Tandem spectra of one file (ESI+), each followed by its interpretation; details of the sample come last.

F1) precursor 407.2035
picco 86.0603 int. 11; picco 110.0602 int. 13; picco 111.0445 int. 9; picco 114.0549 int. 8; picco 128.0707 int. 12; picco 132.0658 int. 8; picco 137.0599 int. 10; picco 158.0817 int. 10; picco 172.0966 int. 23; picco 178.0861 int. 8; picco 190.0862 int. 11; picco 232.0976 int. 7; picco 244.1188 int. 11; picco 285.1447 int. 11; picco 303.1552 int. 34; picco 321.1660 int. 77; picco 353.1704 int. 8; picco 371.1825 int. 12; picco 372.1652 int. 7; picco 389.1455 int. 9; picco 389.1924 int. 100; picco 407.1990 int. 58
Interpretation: Neutral losses: H2O to 389.1924, 2 H2O to 371.1825. By mass alone: 172.0966 C8H14NO3+, 158.0817 C7H12NO3+, 137.0599 C8H9O2+, 132.0658 C5H10NO3+, 128.0707 C6H10NO2+, 114.0549 C5H8NO2+, 111.0445 C6H7O2+, 110.0602 C6H8NO+, 86.0603 C4H8NO+. Formula candidates: C17H31N2O9+ (score 0.34, explains 96%). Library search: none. It comes off at 0.7 min.

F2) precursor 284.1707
picco 85.0285 int. 21 C4H5O2+ (loss of C7H21NO5); picco 87.0442 int. 25 C4H7O2+ (loss of C7H19NO5); picco 89.0598 int. 43 C4H9O2+ (loss of C7H17NO5); picco 97.0283 int. 55 C5H5O2+ (loss of C6H21NO5); picco 99.0444 int. 20 C5H7O2+ (loss of C6H19NO5); picco 103.0388 int. 17 C4H7O3+ (loss of C7H19NO4); picco 107.0703 int. 100 C4H11O3+ (loss of C7H15NO4); picco 111.0445 int. 24 C6H7O2+ (loss of C5H19NO5); picco 113.0234 int. 16 C5H5O3+ (loss of C6H21NO4); picco 115.0391 int. 15 C5H7O3+ (loss of C6H19NO4); picco 115.0563 int. 29; picco 125.0231 int. 24 C6H5O3+ (loss of C5H21NO4); picco 127.0393 int. 57 C6H7O3+ (loss of C5H19NO4); picco 139.0388 int. 45 C7H7O3+ (loss of C4H19NO4); picco 153.0547 int. 20 C8H9O3+ (loss of C3H17NO4); picco 157.0499 int. 18; picco 169.0500 int. 21; picco 171.0655 int. 22 C8H11O4+ (loss of C3H15NO3); picco 181.0498 int. 17; picco 199.0602 int. 62; picco 213.0760 int. 20; picco 249.0958 int. 18
Interpretation: Ion formula probably C11H26NO7+. Another ion of the same compound would help confirm this. (p = 0.77). It comes off at 0.9 min.

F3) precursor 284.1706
picco 83.0492 int. 27 C5H7O+; picco 85.0284 int. 26 C4H5O2+ (loss of C7H21NO5); picco 87.0443 int. 26 C4H7O2+ (loss of C7H19NO5); picco 89.0598 int. 25 C4H9O2+ (loss of C7H17NO5); picco 97.0286 int. 40 C5H5O2+ (loss of C6H21NO5); picco 111.0442 int. 32 C6H7O2+ (loss of C5H19NO5); picco 117.0547 int. 39 C5H9O3+ (loss of C6H17NO4); picco 125.0235 int. 22 C6H5O3+ (loss of C5H21NO4); picco 126.0663 int. 42; picco 127.0391 int. 88 C6H7O3+ (loss of C5H19NO4); picco 139.0390 int. 100 C7H7O3+ (loss of C4H19NO4); picco 152.0568 int. 51; picco 153.0660 int. 27; picco 157.0489 int. 25; picco 169.0493 int. 44; picco 195.0652 int. 37; picco 213.0762 int. 42; picco 224.1271 int. 24; picco 231.0854 int. 30; picco 239.1031 int. 22; picco 249.0962 int. 29; picco 266.1410 int. 43
Interpretation: Ion formula probably C11H26NO7+. Another ion of the same compound would help confirm this. (p = 0.80). It comes off at 1.0 min.

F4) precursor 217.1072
picco 83.0494 int. 15 C5H7O+ (loss of C5H10O4); picco 85.0649 int. 4; picco 89.0233 int. 2; picco 89.0599 int. 9 C4H9O2+ (loss of C6H8O3); picco 101.0597 int. 14 C5H9O2+ (loss of C5H8O3); picco 109.0652 int. 2; picco 111.0441 int. 62 C6H7O2+ (loss of C4H10O3); picco 111.0810 int. 2; picco 112.0760 int. 3; picco 113.0598 int. 4; picco 127.0753 int. 5 C7H11O2+ (loss of C3H6O3); picco 129.0547 int. 18 C6H9O3+ (loss of C4H8O2); picco 155.0703 int. 100 C8H11O3+ (loss of C2H6O2); picco 157.0971 int. 4; picco 172.0973 int. 3; picco 173.0809 int. 87 C8H13O4+ (loss of C2H4O); picco 175.1080 int. 5; picco 182.0814 int. 3; picco 199.0956 int. 8; picco 199.1130 int. 2; picco 200.0918 int. 3; picco 217.1071 int. 66 C10H17O5+ (precursor)
Interpretation: [M+H]+ of C10H16O5; a weak lead is Lactone G (AA-DEG), O=C1CCCCC(=O)OCCOCCO1 or something close to it. (p = 0.61). It comes off at 1.1 min.
Possible structures for C10H16O5 [M+H]+ (probability): Lactone G (AA-DEG), O=C1CCCCC(=O)OCCOCCO1: 0.42 | not listed: 0.58

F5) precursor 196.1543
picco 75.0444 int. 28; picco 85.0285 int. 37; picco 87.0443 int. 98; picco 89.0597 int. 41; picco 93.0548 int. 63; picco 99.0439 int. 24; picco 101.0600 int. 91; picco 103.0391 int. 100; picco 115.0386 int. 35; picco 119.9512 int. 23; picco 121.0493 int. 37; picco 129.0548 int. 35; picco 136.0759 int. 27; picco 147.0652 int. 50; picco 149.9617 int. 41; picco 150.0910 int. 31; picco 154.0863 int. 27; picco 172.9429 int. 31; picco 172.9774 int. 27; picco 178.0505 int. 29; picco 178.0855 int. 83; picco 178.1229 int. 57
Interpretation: Ion formula probably C8H22NO4+. A better scan would help confirm this. It comes off at 1.1 min.

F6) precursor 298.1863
picco 81.0338 int. 21 C5H5O+; picco 87.0444 int. 48 C4H7O2+; picco 89.0597 int. 32 C4H9O2+; picco 97.0286 int. 100 C5H5O2+; picco 99.0443 int. 42 C5H7O2+ (loss of C7H21NO5); picco 107.0704 int. 65 C4H11O3+ (loss of C8H17NO4); picco 111.0443 int. 65 C6H7O2+ (loss of C6H21NO5); picco 117.0551 int. 27 C5H9O3+ (loss of C7H19NO4); picco 127.0396 int. 29 C6H7O3+ (loss of C6H21NO4); picco 139.0398 int. 28 C7H7O3+ (loss of C5H21NO4); picco 143.0706 int. 24 C7H11O3+ (loss of C5H17NO4); picco 166.0725 int. 26; picco 171.0652 int. 33; picco 185.0813 int. 52 C9H13O4+ (loss of C3H15NO3); picco 217.1073 int. 28 C10H17O5+ (loss of C2H11NO2); picco 231.0864 int. 29; picco 238.1077 int. 24; picco 253.1194 int. 30; picco 280.0823 int. 24; picco 280.1171 int. 27; picco 280.1572 int. 30; picco 281.1143 int. 51
Interpretation: Ion formula probably C12H28NO7+. This spectrum alone may not be enough to confirm it. (p = 0.63). It comes off at 1.2 min.

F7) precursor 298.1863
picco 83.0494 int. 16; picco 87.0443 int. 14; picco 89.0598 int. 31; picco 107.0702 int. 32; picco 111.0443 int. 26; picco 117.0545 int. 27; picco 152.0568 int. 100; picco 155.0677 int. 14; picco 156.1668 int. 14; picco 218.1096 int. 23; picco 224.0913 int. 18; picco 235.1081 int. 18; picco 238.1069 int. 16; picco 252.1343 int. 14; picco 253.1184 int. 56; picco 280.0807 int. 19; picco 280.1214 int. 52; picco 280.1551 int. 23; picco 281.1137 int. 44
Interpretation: By mass alone: 107.0702 C4H11O3+, 89.0598 C4H9O2+, 87.0443 C4H7O2+, 83.0494 C5H7O+. No confident formula. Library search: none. It comes off at 1.3 min.

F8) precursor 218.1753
picco 86.0603 int. 4; picco 100.0758 int. 9 C5H10NO+ (loss of C6H14O2); picco 111.0449 int. 1; picco 112.0482 int. 1; picco 118.0867 int. 1; picco 126.0548 int. 3; picco 138.0555 int. 1; picco 144.1026 int. 2; picco 156.0745 int. 2; picco 158.0818 int. 1; picco 174.0838 int. 2; picco 176.9725 int. 1; picco 200.1646 int. 100 C11H22NO2+ (loss of H2O); picco 218.1751 int. 31 C11H24NO3+ (precursor)
Interpretation: Likely formula C11H23NO3 ([M+H]+, ion C11H24NO3+). (p = 0.87). It comes off at 1.4 min.

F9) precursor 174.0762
picco 82.0289 int. 3; picco 83.0129 int. 2; picco 86.0602 int. 3; picco 88.0758 int. 3; picco 96.0445 int. 7 C5H6NO+ (loss of C2H6O3); picco 100.0394 int. 42 C4H6NO2+ (loss of C3H6O2); picco 114.0551 int. 10 C5H8NO2+ (loss of C2H4O2); picco 118.0499 int. 4; picco 128.0707 int. 16 C6H10NO2+ (loss of CH2O2); picco 132.0656 int. 100 C5H10NO3+ (loss of C2H2O); picco 142.0500 int. 35 C6H8NO3+ (loss of CH4O); picco 156.0657 int. 8 C7H10NO3+ (loss of H2O); picco 174.0764 int. 9 C7H12NO4+ (precursor)
Interpretation: Likely formula C7H11NO4 ([M+H]+, ion C7H12NO4+). (p = 0.90). It comes off at 1.5 min.

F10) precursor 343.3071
picco 83.0858 int. 2 C6H11+; picco 100.1122 int. 36 C6H14N+; picco 111.0443 int. 1; picco 117.1391 int. 2 C6H17N2+; picco 139.0866 int. 1; picco 209.1650 int. 18; picco 219.0652 int. 1; picco 227.1759 int. 8 C12H23N2O2+ (loss of C6H16N2); picco 236.0915 int. 1; picco 291.0244 int. 1; picco 298.1329 int. 1; picco 308.1137 int. 1; picco 325.1385 int. 1; picco 325.2971 int. 1; picco 326.0901 int. 1; picco 326.1271 int. 2; picco 331.7066 int. 1; picco 343.3073 int. 100 C18H39N4O2+ (precursor)
Interpretation: [M+H]+ of C18H38N4O2; best candidate, uncertain: N,N'-bis(6-aminohexyl)hexanediamide, NCCCCCCNC(=O)CCCCC(=O)NCCCCCCN. (p = 0.58). It comes off at 1.7 min.
Possible structures for C18H38N4O2 [M+H]+ (probability): N,N'-bis(6-aminohexyl)hexanediamide, NCCCCCCNC(=O)CCCCC(=O)NCCCCCCN: 0.58 | not listed: 0.42

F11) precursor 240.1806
picco 89.0598 int. 43 C4H9O2+ (loss of C6H17NO3); picco 107.0704 int. 4 C4H11O3+ (piece *OCCOCCO); picco 133.0860 int. 29; picco 151.0966 int. 5 C6H15O4+ (piece *OCCOCCOCCO); picco 177.1124 int. 6 C8H17O4+ (loss of C2H9NO); picco 195.1229 int. 100 C8H19O5+ (loss of C2H7N); picco 240.1809 int. 1 C10H26NO5+ (precursor)
Interpretation: Likely 3,6,9,12-Tetraoxatetradecan-1-ol, CCOCCOCCOCCOCCO (C10H22O5, [M+NH4]+). (p = 0.73). It comes off at 1.7 min.
Possible structures for C10H22O5 [M+NH4]+ (probability): 3,6,9,12-Tetraoxatetradecan-1-ol, CCOCCOCCOCCOCCO: 0.73 | not listed: 0.27

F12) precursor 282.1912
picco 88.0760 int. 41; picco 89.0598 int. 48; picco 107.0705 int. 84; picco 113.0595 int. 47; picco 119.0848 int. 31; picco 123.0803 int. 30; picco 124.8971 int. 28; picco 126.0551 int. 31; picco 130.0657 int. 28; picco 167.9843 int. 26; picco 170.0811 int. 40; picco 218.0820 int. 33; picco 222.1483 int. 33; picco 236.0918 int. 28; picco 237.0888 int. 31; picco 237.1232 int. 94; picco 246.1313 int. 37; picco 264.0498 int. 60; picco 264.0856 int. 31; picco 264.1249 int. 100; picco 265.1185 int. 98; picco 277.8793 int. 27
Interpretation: Ion formula probably C12H28NO6+. Another ion of the same compound would help confirm this. It comes off at 1.8 min.

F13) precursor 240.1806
picco 89.0599 int. 46 C4H9O2+ (loss of C6H17NO3); picco 107.0704 int. 4 C4H11O3+ (piece *OCCOCCO); picco 133.0860 int. 28; picco 151.0967 int. 5 C6H15O4+ (piece *OCCOCCOCCO); picco 177.1123 int. 7 C8H17O4+ (loss of C2H9NO); picco 195.1229 int. 100 C8H19O5+ (loss of C2H7N)
Interpretation: Likely 3,6,9,12-Tetraoxatetradecan-1-ol, CCOCCOCCOCCOCCO (C10H22O5, [M+NH4]+). Likely class: Organooxygen compounds. (p = 0.73). It comes off at 1.8 min.
Possible structures for C10H22O5 [M+NH4]+ (probability): 3,6,9,12-Tetraoxatetradecan-1-ol, CCOCCOCCOCCOCCO: 0.73 | not listed: 0.27

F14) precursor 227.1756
picco 83.0858 int. 4 C6H11+ (loss of C6H12N2O2); picco 87.0442 int. 6 C4H7O2+ (loss of C8H16N2); picco 88.0476 int. 6; picco 89.0598 int. 2; picco 90.0631 int. 3; picco 93.0703 int. 1; picco 100.1121 int. 100 C6H14N+ (loss of C6H9NO2); picco 103.0391 int. 8; picco 103.0756 int. 1; picco 104.0424 int. 8; picco 104.0788 int. 2; picco 107.0705 int. 1; picco 139.0864 int. 3; picco 163.0967 int. 4; picco 164.1001 int. 19; picco 181.0978 int. 2; picco 192.0947 int. 5; picco 209.0927 int. 2; picco 209.1317 int. 1; picco 209.1651 int. 33 C12H21N2O+ (loss of H2O); picco 210.1056 int. 8; picco 227.1755 int. 54 C12H23N2O2+ (precursor)
Interpretation: Likely formula C12H22N2O2 ([M+H]+, ion C12H23N2O2+). A better scan would help confirm this. (p = 0.77). It comes off at 1.9 min.

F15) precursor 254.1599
picco 77.0601 int. 4; picco 87.0442 int. 30 C4H7O2+ (loss of C6H17NO4); picco 89.0598 int. 31 C4H9O2+ (loss of C6H15NO4); picco 103.0391 int. 31 C4H7O3+ (loss of C6H17NO3); picco 103.0753 int. 7 C5H11O2+ (loss of C5H13NO4); picco 107.0703 int. 8 C4H11O3+ (loss of C6H13NO3); picco 113.0601 int. 2; picco 131.0706 int. 3; picco 133.0860 int. 2; picco 149.0235 int. 59; picco 154.0869 int. 3; picco 163.0966 int. 79 C7H15O4+ (loss of C3H9NO2); picco 190.0867 int. 3; picco 191.0915 int. 31 C8H15O5+ (loss of C2H9NO); picco 209.1022 int. 100 C8H17O6+ (loss of C2H7N); picco 218.0817 int. 3; picco 236.0549 int. 3; picco 236.0916 int. 7; picco 236.1289 int. 2; picco 236.1651 int. 3; picco 237.0765 int. 3; picco 237.1227 int. 3
Interpretation: Ion formula probably C10H24NO6+. (p = 0.59). It comes off at 1.9 min.

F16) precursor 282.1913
picco 89.0599 int. 40 C4H9O2+ (loss of C8H19NO4); picco 107.0704 int. 100 C4H11O3+ (loss of C8H17NO3); picco 113.0600 int. 22 C6H9O2+ (loss of C6H19NO4); picco 131.0700 int. 9 C6H11O3+ (loss of C6H17NO3); picco 150.0913 int. 6 C9H12NO+ (loss of C3H16O5); picco 170.0817 int. 6; picco 174.0918 int. 6; picco 201.1121 int. 6 C10H17O4+ (loss of C2H11NO2); picco 218.0809 int. 8; picco 220.1337 int. 10; picco 222.1494 int. 13; picco 236.0920 int. 7; picco 236.1276 int. 7; picco 237.1240 int. 18; picco 238.0980 int. 20; picco 246.0756 int. 6; picco 246.1113 int. 16; picco 264.0876 int. 11; picco 264.1230 int. 22; picco 264.1602 int. 13; picco 265.0934 int. 5; picco 265.1179 int. 24
Interpretation: Ion formula probably C12H28NO6+. Another ion of the same compound would help confirm this. (p = 0.68). It comes off at 2.1 min.

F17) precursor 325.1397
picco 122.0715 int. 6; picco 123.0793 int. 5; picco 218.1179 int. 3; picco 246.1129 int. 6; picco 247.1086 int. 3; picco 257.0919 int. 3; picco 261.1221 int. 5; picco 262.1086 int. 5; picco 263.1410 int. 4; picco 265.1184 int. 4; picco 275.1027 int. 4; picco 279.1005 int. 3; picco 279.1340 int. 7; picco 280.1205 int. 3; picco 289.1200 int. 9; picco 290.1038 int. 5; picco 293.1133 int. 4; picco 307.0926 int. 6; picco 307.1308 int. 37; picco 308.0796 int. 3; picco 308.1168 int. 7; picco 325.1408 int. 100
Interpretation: The ion is C15H21N2O6+. A better scan would help confirm this. It comes off at 2.2 min.

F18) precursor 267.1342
picco 99.0442 int. 2 C5H7O2+ (loss of C8H12N2O2); picco 105.0697 int. 2 C8H9+ (loss of C5H10N2O4); picco 125.0474 int. 4 C6H7NO2+•; picco 133.0652 int. 3 C9H9O+ (loss of C4H10N2O3); picco 161.0598 int. 2 C10H9O2+ (loss of C3H10N2O2); picco 161.0959 int. 2 C11H13O+ (loss of C2H6N2O3); picco 176.0713 int. 7 C10H10NO2+ (loss of C3H9NO2); picco 178.0862 int. 3 C10H12NO2+ (loss of C3H7NO2); picco 179.0704 int. 5 C10H11O3+ (loss of C3H8N2O); picco 189.1044 int. 2; picco 203.1177 int. 3 C12H15N2O+ (loss of CH2O2 + H2O); picco 204.0663 int. 4 C11H10NO3+ (loss of C2H9NO); picco 204.1015 int. 3 C12H14NO2+ (loss of CH5NO2); picco 221.1288 int. 4 C12H17N2O2+ (loss of CH2O2); picco 222.0764 int. 4 C11H12NO4+ (loss of C2H7N); picco 222.1131 int. 4 C12H16NO3+ (loss of CH3NO); picco 223.1080 int. 2 C11H15N2O3+ (loss of C2H4O); picco 231.1142 int. 6; picco 249.0874 int. 21; picco 249.1237 int. 36 C13H17N2O3+ (loss of H2O); picco 250.1089 int. 5; picco 267.1346 int. 100 C13H19N2O4+ (precursor)
Interpretation: Ion formula probably C13H19N2O4+. (p = 0.85). It comes off at 2.3 min.

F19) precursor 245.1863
picco 79.0546 int. 3 C6H7+ (loss of C6H18N2O3); picco 83.0494 int. 1; picco 95.0492 int. 1; picco 96.0809 int. 6 C6H10N+ (loss of C6H15NO3); picco 97.0647 int. 1; picco 99.0441 int. 1; picco 100.1122 int. 12 C6H14N+ (loss of C6H11NO3); picco 105.0699 int. 1; picco 111.0440 int. 1; picco 114.0915 int. 58 C6H12NO+ (piece *C(=O)CCCCCN); picco 115.0755 int. 3 C6H11O2+ (piece *CCCCCC(=O)O); picco 132.1020 int. 18 C6H14NO2+ (piece *NCCCCCC(=O)O); picco 137.0601 int. 1; picco 153.0548 int. 1; picco 200.0915 int. 1; picco 201.1028 int. 1; picco 209.1655 int. 6 C12H21N2O+ (loss of 2 H2O); picco 210.1492 int. 2; picco 221.9316 int. 1; picco 227.1757 int. 14 C12H23N2O2+ (loss of H2O); picco 228.1598 int. 66 C12H22NO3+ (loss of NH3); picco 245.1864 int. 100 C12H25N2O3+ (precursor)
Interpretation: Likely N-(6-aminohexanoyl)-6-aminohexanoic acid, NCCCCCC(=O)NCCCCCC(=O)O (C12H24N2O3, [M+H]+). Likely class: Fatty Acyls. (p = 0.74). It comes off at 2.3 min.
Possible structures for C12H24N2O3 [M+H]+ (probability): N-(6-aminohexanoyl)-6-aminohexanoic acid, NCCCCCC(=O)NCCCCCC(=O)O: 0.74 | not listed: 0.26

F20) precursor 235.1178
picco 87.0442 int. 54 C4H7O2+ (loss of C6H12O4); picco 89.0598 int. 43 C4H9O2+ (loss of C6H10O4); picco 99.0439 int. 4; picco 101.0235 int. 4; picco 101.0598 int. 2; picco 103.0391 int. 100 C4H7O3+ (loss of C6H12O3); picco 103.0752 int. 8 C5H11O2+ (loss of C5H8O4); picco 121.0861 int. 9 C5H13O3+ (loss of C5H6O3); picco 131.0704 int. 14 C6H11O3+ (loss of C4H8O3); picco 133.0859 int. 15 C6H13O3+ (loss of C4H6O3); picco 147.0653 int. 4 C6H11O4+ (loss of C4H8O2); picco 155.0711 int. 3; picco 173.0806 int. 4 C8H13O4+ (loss of C2H6O2); picco 175.0753 int. 3; picco 189.1031 int. 3; picco 190.0503 int. 3; picco 191.0921 int. 3; picco 203.0815 int. 3; picco 217.0304 int. 10; picco 217.0968 int. 16; picco 217.1336 int. 6; picco 218.1116 int. 7
Interpretation: Likely formula C10H18O6 ([M+H]+, ion C10H19O6+). (p = 0.86). It comes off at 2.4 min.

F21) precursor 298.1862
picco 87.0442 int. 67 C4H7O2+; picco 89.0597 int. 47 C4H9O2+; picco 103.0390 int. 100 C4H7O3+ (loss of C8H21NO4); picco 107.0703 int. 40 C4H11O3+ (loss of C8H17NO4); picco 117.0550 int. 33 C5H9O3+ (loss of C7H19NO4); picco 119.0703 int. 42 C5H11O3+ (loss of C7H17NO4); picco 147.0655 int. 52 C6H11O4+ (loss of C6H17NO3); picco 151.0968 int. 32 C6H15O4+ (loss of C6H13NO3); picco 165.0766 int. 43 C6H13O5+ (loss of C6H15NO2); picco 192.1024 int. 16; picco 220.0970 int. 16; picco 234.0769 int. 18; picco 235.1187 int. 73 C10H19O6+ (loss of C2H9NO); picco 239.1031 int. 17; picco 252.0873 int. 20; picco 253.1173 int. 34; picco 262.1081 int. 23; picco 263.1111 int. 16; picco 280.0828 int. 33; picco 280.1190 int. 67; picco 280.1562 int. 22; picco 281.1177 int. 47
Interpretation: Likely formula C12H24O7 ([M+NH4]+, ion C12H28NO7+). (p = 0.86). It comes off at 2.4 min.

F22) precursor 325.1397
picco 124.0756 int. 7 C7H10NO+; picco 176.1072 int. 5 C11H14NO+ (loss of C4H7NO5); picco 190.0865 int. 5 C11H12NO2+ (loss of C4H9NO4); picco 218.1177 int. 6 C13H16NO2+ (loss of C2H5NO4); picco 220.0974 int. 5 C12H14NO3+ (loss of C3H7NO3); picco 224.1390 int. 6; picco 237.0863 int. 5 C11H13N2O4+ (loss of C4H8O2); picco 244.0973 int. 5 C14H14NO3+ (loss of CH7NO3); picco 248.0907 int. 5; picco 261.1232 int. 15 C14H17N2O3+ (loss of CH2O2 + H2O); picco 262.1079 int. 10 C14H16NO4+ (loss of CH5NO2); picco 265.1174 int. 5; picco 279.1336 int. 13 C14H19N2O4+ (loss of CH2O2); picco 280.1167 int. 20; picco 289.1181 int. 13 C15H17N2O4+ (loss of 2 H2O); picco 290.1029 int. 9 C15H16NO5+ (loss of H2O + NH3); picco 293.1126 int. 5 C14H17N2O5+ (loss of CH4O); picco 307.0923 int. 10; picco 307.1289 int. 56 C15H19N2O5+ (loss of H2O); picco 307.1662 int. 6; picco 308.1148 int. 16; picco 325.1396 int. 100 C15H21N2O6+ (precursor)
Interpretation: Likely formula C15H20N2O6 ([M+H]+, ion C15H21N2O6+). (p = 0.77). It comes off at 2.4 min.

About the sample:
Source given for the study: environmental samples
Acquired on: Q Exactive
This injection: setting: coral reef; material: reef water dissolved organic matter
Data set: Moorea2021 Diel PearlJam Recharge
Repository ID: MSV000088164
